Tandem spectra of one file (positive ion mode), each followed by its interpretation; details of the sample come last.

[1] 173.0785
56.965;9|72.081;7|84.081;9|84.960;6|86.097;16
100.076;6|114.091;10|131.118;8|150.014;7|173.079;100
Unassigned. Retention 107 s.

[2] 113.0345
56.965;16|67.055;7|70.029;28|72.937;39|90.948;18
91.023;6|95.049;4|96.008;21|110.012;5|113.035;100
Composition C4H5N2O2+; not identified further. Retention 106 s.

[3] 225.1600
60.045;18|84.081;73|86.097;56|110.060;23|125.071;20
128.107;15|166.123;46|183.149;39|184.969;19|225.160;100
Best ion formula, uncertain: C12H21N2O2+. Estimated probability 0.75. Retention 104 s.
Assigned peaks: 60.045: C2H6NO+ | 84.081: C5H10N+ | 86.097: C5H12N+ | 110.060: C6H8NO+ | 125.071: C6H9N2O+ | 128.107: C7H14NO+ (loss of C5H7NO) | 166.123: C10H16NO+ (loss of C2H5NO) | 183.149: C10H19N2O+ (loss of C2H2O) | 225.160: C12H21N2O2+ precursor

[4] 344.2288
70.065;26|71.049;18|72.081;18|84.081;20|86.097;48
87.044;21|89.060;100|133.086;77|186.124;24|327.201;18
Best ion formula, uncertain: C14H34NO8+. Estimated probability 0.82. Retention 106 s.
Assigned peaks: 71.049: C4H7O+ | 87.044: C4H7O2+ | 89.060: C4H9O2+ | 327.201: C14H31O8+ (loss of NH3)

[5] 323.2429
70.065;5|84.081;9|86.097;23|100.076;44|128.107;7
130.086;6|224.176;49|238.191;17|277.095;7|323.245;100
By mass alone: 130.086 C6H12NO2+, 86.097 C5H12N+, 84.081 C5H10N+, 70.065 C4H8N+. Retention 104 s.

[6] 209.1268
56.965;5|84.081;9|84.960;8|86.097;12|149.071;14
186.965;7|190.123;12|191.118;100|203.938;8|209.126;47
Best ion formula, uncertain: C9H18N2NaO2+. Another ion of the same compound would help confirm this. Retention 104 s.

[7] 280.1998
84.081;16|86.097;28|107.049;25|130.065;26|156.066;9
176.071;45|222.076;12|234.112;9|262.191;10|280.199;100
Likely formula C13H27N3O2 ([M+Na]+, ion C13H27N3NaO2+). Another ion of the same compound would help confirm this. Estimated probability 0.91. Retention 104 s.
Assigned peaks: 84.081: C5H10N+ | 86.097: C5H12N+ | 107.049: C7H7O+ | 130.065: C9H8N+ | 280.199: C13H27N3NaO2+ precursor

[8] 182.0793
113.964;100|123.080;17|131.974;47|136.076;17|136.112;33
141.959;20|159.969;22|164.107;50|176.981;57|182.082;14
Best ion formula, uncertain: C7H13NNaO3+. Another ion of the same compound would help confirm this. Some main peaks are unassigned, so the spectrum may be mixed. Retention 105 s.

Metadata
Source: Homo sapiens
Instrument: Q Exactive
Study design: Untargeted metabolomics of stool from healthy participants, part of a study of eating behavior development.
Material: stool
Extract: ethanol-water (9:1)
Method: C18 RP-UHPLC, Q Exactive, positive mode
Clinical group: healthy
Title: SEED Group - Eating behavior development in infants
Keywords: Metabolomics
